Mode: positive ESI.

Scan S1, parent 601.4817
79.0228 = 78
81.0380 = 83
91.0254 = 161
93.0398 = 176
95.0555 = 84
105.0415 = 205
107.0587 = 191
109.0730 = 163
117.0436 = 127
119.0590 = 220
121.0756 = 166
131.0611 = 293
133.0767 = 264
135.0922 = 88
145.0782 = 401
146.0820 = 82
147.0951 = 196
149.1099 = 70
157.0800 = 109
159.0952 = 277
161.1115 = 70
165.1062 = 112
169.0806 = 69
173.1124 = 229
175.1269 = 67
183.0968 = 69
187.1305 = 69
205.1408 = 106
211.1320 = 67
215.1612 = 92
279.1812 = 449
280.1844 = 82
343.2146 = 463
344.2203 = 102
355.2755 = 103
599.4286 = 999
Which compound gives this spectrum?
Small ions: 135.0922 C8H11N2+, 121.0756 C7H9N2+. Eluted at 6.6 min.

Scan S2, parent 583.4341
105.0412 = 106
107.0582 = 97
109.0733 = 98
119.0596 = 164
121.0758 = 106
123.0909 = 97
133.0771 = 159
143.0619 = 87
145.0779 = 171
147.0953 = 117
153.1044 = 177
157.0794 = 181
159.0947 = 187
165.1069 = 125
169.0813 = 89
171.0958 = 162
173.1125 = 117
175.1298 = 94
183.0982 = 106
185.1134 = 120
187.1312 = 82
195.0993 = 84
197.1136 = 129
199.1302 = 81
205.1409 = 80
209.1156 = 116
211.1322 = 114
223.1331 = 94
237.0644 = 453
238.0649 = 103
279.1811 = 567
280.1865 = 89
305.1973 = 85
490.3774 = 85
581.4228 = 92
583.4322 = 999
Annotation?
Small ions: 121.0758 C7H9N2+. Eluted at 7.0 min.

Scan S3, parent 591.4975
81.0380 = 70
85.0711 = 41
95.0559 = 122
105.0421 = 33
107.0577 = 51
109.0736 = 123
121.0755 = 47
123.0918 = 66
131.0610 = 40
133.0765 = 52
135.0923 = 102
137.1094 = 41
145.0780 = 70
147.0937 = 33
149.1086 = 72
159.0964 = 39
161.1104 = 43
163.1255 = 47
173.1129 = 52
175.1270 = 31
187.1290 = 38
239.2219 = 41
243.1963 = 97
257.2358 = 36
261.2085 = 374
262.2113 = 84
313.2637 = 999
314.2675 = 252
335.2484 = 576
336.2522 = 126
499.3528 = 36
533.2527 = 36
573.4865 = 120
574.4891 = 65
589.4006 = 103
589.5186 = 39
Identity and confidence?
Precursor loses H2O to 573.4865. Small ions: 135.0923 C8H11N2+, 133.0765 C8H9N2+, 123.0918 C7H11N2+. Eluted at 7.1 min.

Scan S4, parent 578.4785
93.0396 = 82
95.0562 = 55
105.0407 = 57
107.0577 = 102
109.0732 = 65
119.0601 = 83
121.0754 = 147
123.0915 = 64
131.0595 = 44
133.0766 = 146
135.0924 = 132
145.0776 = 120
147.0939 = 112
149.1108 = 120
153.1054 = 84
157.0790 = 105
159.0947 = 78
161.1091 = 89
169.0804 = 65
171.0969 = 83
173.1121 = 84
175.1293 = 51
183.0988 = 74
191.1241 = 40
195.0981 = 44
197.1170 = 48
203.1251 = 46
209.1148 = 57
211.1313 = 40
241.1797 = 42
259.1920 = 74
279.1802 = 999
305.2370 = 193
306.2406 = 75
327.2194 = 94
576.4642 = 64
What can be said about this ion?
Small ions: 133.0766 C8H9N2+, 123.0915 C7H11N2+, 121.0754 C7H9N2+, 119.0601 C7H7N2+. Eluted at 7.1 min.

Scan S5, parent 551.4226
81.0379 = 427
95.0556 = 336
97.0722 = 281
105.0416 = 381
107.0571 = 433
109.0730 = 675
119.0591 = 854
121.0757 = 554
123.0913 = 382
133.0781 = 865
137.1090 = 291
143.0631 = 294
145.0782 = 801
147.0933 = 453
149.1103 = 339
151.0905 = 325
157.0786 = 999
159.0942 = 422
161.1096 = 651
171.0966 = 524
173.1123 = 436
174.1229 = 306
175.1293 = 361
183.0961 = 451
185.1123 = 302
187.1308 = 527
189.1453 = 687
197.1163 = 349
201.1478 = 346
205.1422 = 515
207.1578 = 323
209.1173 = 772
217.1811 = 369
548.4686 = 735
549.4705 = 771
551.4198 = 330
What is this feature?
Small ions: 123.0913 C7H11N2+, 121.0757 C7H9N2+. Eluted at 7.2 min.

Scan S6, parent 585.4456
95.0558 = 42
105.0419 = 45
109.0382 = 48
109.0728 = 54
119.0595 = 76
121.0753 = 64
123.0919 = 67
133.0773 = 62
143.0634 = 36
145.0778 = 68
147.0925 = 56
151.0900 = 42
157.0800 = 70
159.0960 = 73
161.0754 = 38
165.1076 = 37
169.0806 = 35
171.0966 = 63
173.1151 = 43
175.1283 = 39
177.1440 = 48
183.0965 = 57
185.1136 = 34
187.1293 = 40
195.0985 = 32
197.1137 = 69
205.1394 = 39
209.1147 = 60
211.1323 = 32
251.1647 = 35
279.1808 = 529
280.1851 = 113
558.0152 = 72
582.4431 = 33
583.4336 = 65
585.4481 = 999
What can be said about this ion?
Small ions: 123.0919 C7H11N2+. Eluted at 7.2 min.

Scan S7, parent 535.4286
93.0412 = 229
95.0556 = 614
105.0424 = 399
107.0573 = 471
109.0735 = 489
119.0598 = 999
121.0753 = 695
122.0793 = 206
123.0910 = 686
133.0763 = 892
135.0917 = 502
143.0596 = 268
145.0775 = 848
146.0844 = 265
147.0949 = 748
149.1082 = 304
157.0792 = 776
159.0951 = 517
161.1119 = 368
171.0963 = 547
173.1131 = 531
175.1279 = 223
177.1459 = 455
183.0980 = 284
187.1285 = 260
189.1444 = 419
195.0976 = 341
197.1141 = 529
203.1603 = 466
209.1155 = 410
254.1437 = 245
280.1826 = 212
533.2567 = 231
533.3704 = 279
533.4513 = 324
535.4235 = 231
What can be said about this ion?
Small ions: 135.0917 C8H11N2+, 133.0763 C8H9N2+, 119.0598 C7H7N2+. Eluted at 7.6 min.

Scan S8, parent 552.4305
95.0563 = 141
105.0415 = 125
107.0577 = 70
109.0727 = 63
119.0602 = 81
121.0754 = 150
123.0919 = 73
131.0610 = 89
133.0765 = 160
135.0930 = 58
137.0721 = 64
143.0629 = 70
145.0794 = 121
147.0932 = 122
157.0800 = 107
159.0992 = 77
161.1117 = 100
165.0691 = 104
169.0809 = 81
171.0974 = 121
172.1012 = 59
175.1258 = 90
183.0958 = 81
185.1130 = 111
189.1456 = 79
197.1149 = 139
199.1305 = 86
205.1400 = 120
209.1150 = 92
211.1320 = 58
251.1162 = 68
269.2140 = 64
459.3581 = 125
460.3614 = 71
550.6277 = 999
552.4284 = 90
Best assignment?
Small ions: 133.0765 C8H9N2+, 131.0610 C8H7N2+, 123.0919 C7H11N2+, 121.0754 C7H9N2+, 119.0602 C7H7N2+. Eluted at 7.8 min.

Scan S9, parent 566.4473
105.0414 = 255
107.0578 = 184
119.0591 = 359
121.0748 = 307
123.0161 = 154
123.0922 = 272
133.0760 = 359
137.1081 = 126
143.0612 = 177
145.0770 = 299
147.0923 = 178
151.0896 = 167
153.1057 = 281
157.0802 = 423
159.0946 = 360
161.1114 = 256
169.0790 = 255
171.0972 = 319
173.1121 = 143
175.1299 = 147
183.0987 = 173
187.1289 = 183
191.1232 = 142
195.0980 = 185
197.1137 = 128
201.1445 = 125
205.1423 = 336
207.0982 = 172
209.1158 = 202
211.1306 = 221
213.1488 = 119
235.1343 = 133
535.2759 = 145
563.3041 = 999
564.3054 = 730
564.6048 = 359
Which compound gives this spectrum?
Small ions: 147.0923 C9H11N2+, 133.0760 C8H9N2+, 123.0922 C7H11N2+. Eluted at 8.4 min.

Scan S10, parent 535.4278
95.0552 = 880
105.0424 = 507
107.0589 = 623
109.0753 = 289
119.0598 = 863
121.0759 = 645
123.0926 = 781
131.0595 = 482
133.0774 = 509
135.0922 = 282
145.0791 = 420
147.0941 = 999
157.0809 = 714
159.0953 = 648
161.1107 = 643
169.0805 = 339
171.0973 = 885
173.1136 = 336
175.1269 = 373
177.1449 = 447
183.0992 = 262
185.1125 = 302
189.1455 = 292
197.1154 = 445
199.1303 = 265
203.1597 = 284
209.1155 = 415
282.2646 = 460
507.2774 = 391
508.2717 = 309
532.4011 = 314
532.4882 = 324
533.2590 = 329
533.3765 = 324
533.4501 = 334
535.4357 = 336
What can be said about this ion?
Small ions: 135.0922 C8H11N2+, 121.0759 C7H9N2+, 119.0598 C7H7N2+. Eluted at 8.4 min.

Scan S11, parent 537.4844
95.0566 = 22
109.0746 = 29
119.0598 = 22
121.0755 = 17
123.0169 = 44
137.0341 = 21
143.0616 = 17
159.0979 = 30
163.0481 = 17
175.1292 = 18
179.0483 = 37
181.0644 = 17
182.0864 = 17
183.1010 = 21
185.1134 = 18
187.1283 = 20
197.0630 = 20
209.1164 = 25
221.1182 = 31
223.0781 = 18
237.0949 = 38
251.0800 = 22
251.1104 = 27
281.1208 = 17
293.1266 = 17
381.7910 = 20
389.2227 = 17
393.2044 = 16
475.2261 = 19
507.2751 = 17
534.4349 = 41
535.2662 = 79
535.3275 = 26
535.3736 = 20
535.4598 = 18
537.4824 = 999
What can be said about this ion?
Small ions: 137.0341 C6H5N2O2+, 121.0755 C7H9N2+, 119.0598 C7H7N2+. Eluted at 8.8 min.

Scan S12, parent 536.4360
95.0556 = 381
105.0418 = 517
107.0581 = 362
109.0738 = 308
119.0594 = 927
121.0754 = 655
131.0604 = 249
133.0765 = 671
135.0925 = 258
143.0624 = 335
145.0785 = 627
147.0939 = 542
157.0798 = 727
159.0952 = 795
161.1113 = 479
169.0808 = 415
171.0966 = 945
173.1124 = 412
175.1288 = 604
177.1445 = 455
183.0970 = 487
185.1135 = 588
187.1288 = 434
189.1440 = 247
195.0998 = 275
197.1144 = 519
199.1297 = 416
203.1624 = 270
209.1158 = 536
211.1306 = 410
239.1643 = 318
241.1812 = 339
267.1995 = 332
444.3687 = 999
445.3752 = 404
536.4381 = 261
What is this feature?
Small ions: 133.0765 C8H9N2+, 131.0604 C8H7N2+, 121.0754 C7H9N2+. Eluted at 9.3 min.

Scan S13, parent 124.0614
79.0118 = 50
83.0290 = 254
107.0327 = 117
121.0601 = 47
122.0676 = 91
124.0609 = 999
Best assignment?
Tentative composition C4H6N5+. Possibly formed in the source. Eluted at 9.4 min.

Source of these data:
Sample origin: Lyngbya sp.
MS platform: impact HD
Study design: Crude extracts of field-collected -cultured Moorena bouillonii and related Lyngbya cyanobacteria from many tropical sites were profiled by LC-MS/MS for molecular networking. Samples include QC and analysis blanks; sites include shrimp-associated and non-associated collections.
Extract: dichloromethane-methanol (2:1)
Material: cyanobacterial biomass
Setting: Palmyra Atoll
Latitude and longitude as deposited: 5.89 N, 162.10 W
Study: Moorena bouillonii extracts
